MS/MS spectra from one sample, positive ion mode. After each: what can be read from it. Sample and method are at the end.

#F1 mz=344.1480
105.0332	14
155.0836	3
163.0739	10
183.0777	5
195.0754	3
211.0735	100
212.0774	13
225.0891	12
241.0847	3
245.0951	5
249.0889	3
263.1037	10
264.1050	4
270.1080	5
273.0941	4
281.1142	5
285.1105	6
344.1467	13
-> Ion formula probably C19H22NO5+. Retention time: 105 s.
Peaks:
m/z 344.1467 C19H22NO5+ precursor
m/z 285.1105 C17H17O4+ (loss of C2H5NO)
m/z 281.1142 C18H17O3+ (loss of CH5NO2)
m/z 270.1080 C16H16NO3+ (loss of C3H6O2)
m/z 263.1037 C18H15O2+ (loss of CH7NO3)
m/z 245.0951 C18H13O+ (loss of CH9NO4)
m/z 225.0891 C15H13O2+
m/z 211.0735 C14H11O2+
m/z 183.0777 C13H11O+
m/z 163.0739 C10H11O2+
m/z 105.0332 C7H5O+

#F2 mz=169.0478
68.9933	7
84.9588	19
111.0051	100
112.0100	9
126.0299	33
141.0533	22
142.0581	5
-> [M+H]+ of C8H8O4; best candidate, uncertain: 2,6-Dimethoxyquinone, COC1=CC(=O)C=C(OC)C1=O. Likely class: Organooxygen compounds. Retention time: 114 s.
Structure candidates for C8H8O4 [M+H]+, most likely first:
0.60 2,6-Dimethoxyquinone, COC1=CC(=O)C=C(OC)C1=O
0.14 2,5-Dimethoxy-1,4-benzoquinone, COC1=CC(=O)C(OC)=CC1=O
0.05 4,5-dimethoxycyclohexa-3,5-diene-1,2-dione, COC1=CC(=O)C(=O)C=C1OC
0.04 3,5-dimethoxycyclohexa-3,5-diene-1,2-dione, COC1=CC(=O)C(=O)C(OC)=C1
0.17 something else
Peaks:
m/z 141.0533 C7H9O3+ (loss of CO)
m/z 111.0051 C5H3O3+ (loss of C3H6O)

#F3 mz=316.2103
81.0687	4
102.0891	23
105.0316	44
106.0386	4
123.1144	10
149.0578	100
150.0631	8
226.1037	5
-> A weak lead: CAR 9:1;O, C16H29NO5, [M+H]+. This scan alone may not settle the call. Retention time: 140 s.
Peaks:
m/z 149.0578 C9H9O2+
m/z 123.1144 C9H15+
m/z 105.0316 C7H5O+
m/z 102.0891 C5H12NO+
m/z 81.0687 C6H9+

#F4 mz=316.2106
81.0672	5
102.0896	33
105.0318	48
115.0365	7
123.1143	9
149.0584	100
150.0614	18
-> A weak lead: CAR 9:1;O, C16H29NO5, [M+H]+. This scan alone may not settle the call. Retention time: 142 s.
Peaks:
m/z 149.0584 C9H9O2+
m/z 123.1143 C9H15+
m/z 115.0365 C5H7O3+
m/z 105.0318 C7H5O+
m/z 102.0896 C5H12NO+

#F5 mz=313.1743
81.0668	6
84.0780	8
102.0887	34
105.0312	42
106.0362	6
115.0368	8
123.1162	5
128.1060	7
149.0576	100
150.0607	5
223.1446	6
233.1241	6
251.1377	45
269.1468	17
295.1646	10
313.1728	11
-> Ranked ion formulas (unconfirmed): C15H25N2O5+ (score 0.23, explains 81%). Retention time: 146 s.

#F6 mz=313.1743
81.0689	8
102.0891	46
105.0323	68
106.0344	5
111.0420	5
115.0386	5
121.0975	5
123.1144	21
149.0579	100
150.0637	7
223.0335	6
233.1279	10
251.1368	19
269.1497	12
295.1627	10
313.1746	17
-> Ion formula probably C15H25N2O5+. This scan alone may not settle the call. Retention time: 147 s.
Peaks:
m/z 313.1746 C15H25N2O5+ precursor
m/z 295.1627 C15H23N2O4+ (loss of H2O)
m/z 269.1497 C13H21N2O4+ (loss of C2H4O)
m/z 251.1368 C13H19N2O3+ (loss of C2H6O2)
m/z 233.1279 C13H17N2O2+ (loss of C2H8O3)
m/z 149.0579 C9H9O2+
m/z 123.1144 C9H15+
m/z 121.0975 C4H13N2O2+
m/z 115.0386 C5H7O3+
m/z 111.0420 C6H7O2+
m/z 105.0323 C7H5O+
m/z 102.0891 C5H12NO+
m/z 81.0689 C6H9+

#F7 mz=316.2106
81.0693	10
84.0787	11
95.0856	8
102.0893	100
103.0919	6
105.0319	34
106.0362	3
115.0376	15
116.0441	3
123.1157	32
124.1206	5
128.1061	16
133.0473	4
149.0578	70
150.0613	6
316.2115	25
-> Likely formula C16H29NO5 ([M+H]+, ion C16H30NO5+). Likely class: Fatty Acyls. Retention time: 148 s.
Structure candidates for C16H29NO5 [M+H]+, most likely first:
0.21 COC(=O)CCC(=O)OCCN1C(C)(C)CC(O)CC1(C)C
0.06 COC(=O)CCC(=O)OC1CC(C)(C)N(CCO)C(C)(C)C1 (in silico)
0.73 something else
Peaks:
m/z 316.2115 C16H30NO5+ precursor
m/z 149.0578 C9H9O2+
m/z 128.1061 C7H14NO+
m/z 123.1157 C9H15+
m/z 115.0376 C5H7O3+
m/z 105.0319 C7H5O+
m/z 102.0893 C5H12NO+
m/z 95.0856 C7H11+
m/z 84.0787 C5H10N+
m/z 81.0693 C6H9+

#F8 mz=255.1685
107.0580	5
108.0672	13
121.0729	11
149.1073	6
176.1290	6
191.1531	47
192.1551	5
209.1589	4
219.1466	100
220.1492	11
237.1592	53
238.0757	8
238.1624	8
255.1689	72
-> Likely formula C13H22N2O3 ([M+H]+, ion C13H23N2O3+). Retention time: 152 s.
Structure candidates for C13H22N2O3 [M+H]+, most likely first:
0.11 O=C(O)CCCCCCCCC(O)c1cnc[nH]1 (in silico)
0.89 something else
Peaks:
m/z 255.1689 C13H23N2O3+ precursor
m/z 237.1592 C13H21N2O2+ (loss of H2O)
m/z 219.1466 C13H19N2O+ (loss of 2 H2O)
m/z 191.1531 C12H19N2+ (loss of CH2O2 + H2O)
m/z 149.1073 C9H13N2+
m/z 107.0580 C6H7N2+

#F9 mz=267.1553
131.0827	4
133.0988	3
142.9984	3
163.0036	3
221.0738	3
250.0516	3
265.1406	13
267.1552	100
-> Ion formula probably C13H24NaO4+. This scan alone may not settle the call. Retention time: 196 s.

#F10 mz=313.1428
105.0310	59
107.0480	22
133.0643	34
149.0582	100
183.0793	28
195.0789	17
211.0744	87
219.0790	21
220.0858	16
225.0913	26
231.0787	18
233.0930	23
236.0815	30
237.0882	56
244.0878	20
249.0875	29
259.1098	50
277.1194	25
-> Likely formula C19H20O4 ([M+H]+, ion C19H21O4+). Retention time: 201 s.
Peaks:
m/z 277.1194 C19H17O2+ (loss of 2 H2O)
m/z 259.1098 C19H15O+ (loss of 3 H2O)
m/z 249.0875 C17H13O2+ (loss of C2H8O2)
m/z 237.0882 C16H13O2+ (loss of C3H8O2)
m/z 233.0930 C17H13O+ (loss of C2H8O3)
m/z 231.0787 C17H11O+ (loss of C2H10O3)
m/z 225.0913 C15H13O2+ (loss of C4H8O2)
m/z 219.0790 C16H11O+ (loss of C3H10O3)
m/z 211.0744 C14H11O2+
m/z 195.0789 C14H11O+
m/z 183.0793 C13H11O+
m/z 149.0582 C9H9O2+
m/z 133.0643 C9H9O+
m/z 107.0480 C7H7O+
m/z 105.0310 C7H5O+

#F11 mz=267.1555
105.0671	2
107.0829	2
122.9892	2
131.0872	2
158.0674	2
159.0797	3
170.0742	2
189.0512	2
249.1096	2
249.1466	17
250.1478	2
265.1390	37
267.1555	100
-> The ion is C13H24NaO4+. This scan alone may not settle the call. Retention time: 205 s.

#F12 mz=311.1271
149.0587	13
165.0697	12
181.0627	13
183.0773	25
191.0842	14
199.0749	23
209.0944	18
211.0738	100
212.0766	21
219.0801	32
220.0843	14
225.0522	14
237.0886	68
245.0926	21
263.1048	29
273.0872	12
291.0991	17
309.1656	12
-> Likely formula C19H18O4 ([M+H]+, ion C19H19O4+). Retention time: 210 s.
Structure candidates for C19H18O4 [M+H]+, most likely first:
0.13 O=C1CCc2ccc(O)c(c2)-c2cc(ccc2O)CCC2OC12
0.11 O=C1Cc2ccc(O)c(c2)-c2cc(ccc2O)CCCC2OC12
0.05 O=C1C=CCCc2ccc(O)c(c2)-c2cc(ccc2O)CC1O
0.04 c1cc2c(cc1OCC1CO1)Cc1cc(OCC3CO3)ccc1-2
0.67 something else
Peaks:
m/z 263.1048 C18H15O2+ (loss of CH4O2)
m/z 245.0926 C18H13O+ (loss of CH6O3)
m/z 237.0886 C16H13O2+ (loss of C3H6O2)
m/z 225.0522 C14H9O3+ (loss of C5H10O)
m/z 219.0801 C16H11O+ (loss of C3H8O3)
m/z 211.0738 C14H11O2+
m/z 209.0944 C15H13O+
m/z 199.0749 C13H11O2+
m/z 191.0842 C15H11+
m/z 183.0773 C13H11O+
m/z 181.0627 C13H9O+
m/z 165.0697 C13H9+
m/z 149.0587 C9H9O2+

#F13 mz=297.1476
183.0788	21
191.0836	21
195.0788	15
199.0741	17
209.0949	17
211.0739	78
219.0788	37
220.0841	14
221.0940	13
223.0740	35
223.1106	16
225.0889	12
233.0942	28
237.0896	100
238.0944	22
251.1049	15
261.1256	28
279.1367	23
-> Likely formula C19H20O3 ([M+H]+, ion C19H21O3+). Retention time: 218 s.
Peaks:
m/z 279.1367 C19H19O2+ (loss of H2O)
m/z 261.1256 C19H17O+ (loss of 2 H2O)
m/z 251.1049 C17H15O2+ (loss of C2H6O)
m/z 237.0896 C16H13O2+ (loss of C3H8O)
m/z 233.0942 C17H13O+ (loss of C2H8O2)
m/z 225.0889 C15H13O2+ (loss of C4H8O)
m/z 223.1106 C16H15O+ (loss of C3H6O2)
m/z 223.0740 C15H11O2+ (loss of C4H10O)
m/z 221.0940 C16H13O+ (loss of C3H8O2)
m/z 219.0788 C16H11O+ (loss of C3H10O2)
m/z 211.0739 C14H11O2+ (loss of C5H10O)
m/z 209.0949 C15H13O+ (loss of C4H8O2)
m/z 199.0741 C13H11O2+ (loss of C6H10O)
m/z 195.0788 C14H11O+
m/z 191.0836 C15H11+
m/z 183.0788 C13H11O+

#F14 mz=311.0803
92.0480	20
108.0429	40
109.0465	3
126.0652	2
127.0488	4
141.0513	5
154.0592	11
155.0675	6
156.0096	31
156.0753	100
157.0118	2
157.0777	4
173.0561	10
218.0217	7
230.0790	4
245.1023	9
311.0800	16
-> Likely Sulfadimethoxine, COc1cc(NS(=O)(=O)c2ccc(N)cc2)nc(OC)n1 (C12H14N4O4S, [M+H]+). Likely class: Benzene and substituted derivatives. Retention time: 234 s.
Structure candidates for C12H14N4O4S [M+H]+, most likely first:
0.79 Sulfadimethoxine, COc1cc(NS(=O)(=O)c2ccc(N)cc2)nc(OC)n1
0.09 sulphamoprine, COc1cc(OC)nc(NS(=O)(=O)c2ccc(N)cc2)n1
0.05 Sulfadoxine, COc1ncnc(NS(=O)(=O)c2ccc(N)cc2)c1OC
0.07 something else
Peaks:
m/z 311.0800 C12H15N4O4S+ precursor
m/z 245.1023 C12H13N4O2+ (loss of H2O2S)
m/z 218.0217 C6H8N3O4S+ (*S(=O)(=O)Nc1cc(OC)nc(OC)n1)
m/z 173.0561 C6H9N2O4+
m/z 156.0753 C6H10N3O2+ (*Nc1cc(OC)nc(OC)n1)
m/z 156.0096 C6H6NO2S+ (*S(=O)(=O)c1ccc(N)cc1)
m/z 154.0592 C6H8N3O2+ (*Nc1cc(OC)nc(OC)n1)
m/z 127.0488 C5H7N2O2+
m/z 108.0429 C6H6NO+
m/z 92.0480 C6H6N+ (*c1ccc(N)cc1)

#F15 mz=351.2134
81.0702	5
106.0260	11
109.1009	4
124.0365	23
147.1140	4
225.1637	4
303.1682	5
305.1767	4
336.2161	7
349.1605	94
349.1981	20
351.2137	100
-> Ion formula probably C20H31O5+. This scan alone may not settle the call. Retention time: 248 s.

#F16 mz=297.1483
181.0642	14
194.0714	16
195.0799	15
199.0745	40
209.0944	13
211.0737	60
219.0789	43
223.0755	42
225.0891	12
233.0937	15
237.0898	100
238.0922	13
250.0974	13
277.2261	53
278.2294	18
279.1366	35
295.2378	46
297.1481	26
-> Likely formula C19H20O3 ([M+H]+, ion C19H21O3+). This scan alone may not settle the call. Retention time: 252 s.
Peaks:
m/z 297.1481 C19H21O3+ precursor
m/z 279.1366 C19H19O2+ (loss of H2O)
m/z 237.0898 C16H13O2+ (loss of C3H8O)
m/z 233.0937 C17H13O+ (loss of C2H8O2)
m/z 225.0891 C15H13O2+ (loss of C4H8O)
m/z 223.0755 C15H11O2+ (loss of C4H10O)
m/z 219.0789 C16H11O+ (loss of C3H10O2)
m/z 211.0737 C14H11O2+ (loss of C5H10O)
m/z 209.0944 C15H13O+ (loss of C4H8O2)
m/z 199.0745 C13H11O2+ (loss of C6H10O)
m/z 195.0799 C14H11O+
m/z 181.0642 C13H9O+

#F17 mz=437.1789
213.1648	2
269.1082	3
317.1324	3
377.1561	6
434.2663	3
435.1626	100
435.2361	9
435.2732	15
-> Likely formula C20H30O9 ([M+Na]+, ion C20H30NaO9+). Retention time: 276 s.

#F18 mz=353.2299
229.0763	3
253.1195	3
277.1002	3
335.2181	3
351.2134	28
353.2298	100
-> Ion formula probably C18H34NaO5+. This scan alone may not settle the call. Retention time: 288 s.

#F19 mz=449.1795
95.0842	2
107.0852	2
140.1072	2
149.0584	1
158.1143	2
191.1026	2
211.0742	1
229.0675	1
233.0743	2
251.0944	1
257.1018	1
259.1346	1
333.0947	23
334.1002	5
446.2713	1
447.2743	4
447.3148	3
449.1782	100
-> Ion formula probably C21H30NaO9+. This scan alone may not settle the call. Retention time: 292 s.
Peaks:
m/z 449.1782 C21H30NaO9+ precursor
m/z 333.0947 C15H18NaO7+
m/z 257.1018 C12H17O6+
m/z 233.0743 C11H14NaO4+
m/z 211.0742 C14H11O2+
m/z 191.1026 C10H16NaO2+
m/z 149.0584 C9H9O2+
m/z 107.0852 C8H11+

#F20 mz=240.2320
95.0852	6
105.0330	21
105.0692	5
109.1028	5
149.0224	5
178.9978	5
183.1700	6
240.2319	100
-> The ion is C15H30NO+. This scan alone may not settle the call. Retention time: 297 s.

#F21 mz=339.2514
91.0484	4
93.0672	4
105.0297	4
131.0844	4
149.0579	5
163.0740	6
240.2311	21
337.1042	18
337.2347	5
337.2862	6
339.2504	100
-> Ion formula probably C18H36NaO4+. Retention time: 301 s.

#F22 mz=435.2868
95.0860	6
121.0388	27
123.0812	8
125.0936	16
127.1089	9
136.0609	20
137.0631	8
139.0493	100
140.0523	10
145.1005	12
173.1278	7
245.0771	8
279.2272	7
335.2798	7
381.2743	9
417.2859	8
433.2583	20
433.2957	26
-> Likely formula C24H38N2O5 ([M+H]+, ion C24H39N2O5+). This scan alone may not settle the call. Retention time: 305 s.
Peaks:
m/z 381.2743 C21H37N2O4+ (loss of C3H2O)
m/z 173.1278 C8H17N2O2+
m/z 145.1005 C11H13+
m/z 139.0493 C6H7N2O2+
m/z 136.0609 C4H10NO4+
m/z 125.0936 C8H13O+
m/z 123.0812 C8H11O+
m/z 121.0388 C6H5N2O+
m/z 95.0860 C7H11+

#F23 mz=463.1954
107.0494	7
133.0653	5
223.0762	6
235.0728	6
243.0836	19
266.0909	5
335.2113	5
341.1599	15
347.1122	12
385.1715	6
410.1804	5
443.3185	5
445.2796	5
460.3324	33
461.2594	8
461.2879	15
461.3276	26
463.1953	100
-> The ion is C22H32NaO9+. This scan alone may not settle the call. Retention time: 310 s.

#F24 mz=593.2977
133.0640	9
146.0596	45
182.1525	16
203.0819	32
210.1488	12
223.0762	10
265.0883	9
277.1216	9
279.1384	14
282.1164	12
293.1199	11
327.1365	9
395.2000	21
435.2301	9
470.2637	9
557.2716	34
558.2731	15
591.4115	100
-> Ion formula probably C32H41N4O7+. This scan alone may not settle the call. Retention time: 317 s.
Peaks:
m/z 557.2716 C32H37N4O5+ (loss of 2 H2O)
m/z 327.1365 C23H19O2+
m/z 279.1384 C19H19O2+
m/z 277.1216 C19H17O2+
m/z 223.0762 C15H11O2+
m/z 210.1488 C12H20NO2+
m/z 182.1525 C11H20NO+
m/z 146.0596 C9H8NO+
m/z 133.0640 C9H9O+

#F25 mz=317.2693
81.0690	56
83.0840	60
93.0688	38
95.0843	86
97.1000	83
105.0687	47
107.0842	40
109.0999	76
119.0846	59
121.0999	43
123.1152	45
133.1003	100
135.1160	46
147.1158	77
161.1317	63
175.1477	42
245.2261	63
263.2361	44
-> [M+H]+ of C18H36O4; a weak lead is 9,10-Dihydroxystearic acid, CCCCCCCCC(O)C(O)CCCCCCCC(=O)O or something close to it. Likely class: Fatty Acyls. Retention time: 319 s.
Peaks:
m/z 263.2361 C18H31O+ (loss of 3 H2O)
m/z 245.2261 C18H29+ (loss of H8O4)
m/z 161.1317 C12H17+
m/z 147.1158 C11H15+
m/z 135.1160 C10H15+
m/z 133.1003 C10H13+
m/z 123.1152 C9H15+
m/z 121.0999 C9H13+
m/z 119.0846 C9H11+
m/z 109.0999 C8H13+
m/z 107.0842 C8H11+
m/z 105.0687 C8H9+
m/z 97.1000 C7H13+
m/z 95.0843 C7H11+
m/z 93.0688 C7H9+
m/z 83.0840 C6H11+
m/z 81.0690 C6H9+

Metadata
Species: Homo sapiens
Instrument: maXis
Run details: treatment: before probiotic supplement; clinical group: pregnant; material: rectal swab; method: C18 RP-UHPLC, positive, Bruker maXis Impact
Dataset: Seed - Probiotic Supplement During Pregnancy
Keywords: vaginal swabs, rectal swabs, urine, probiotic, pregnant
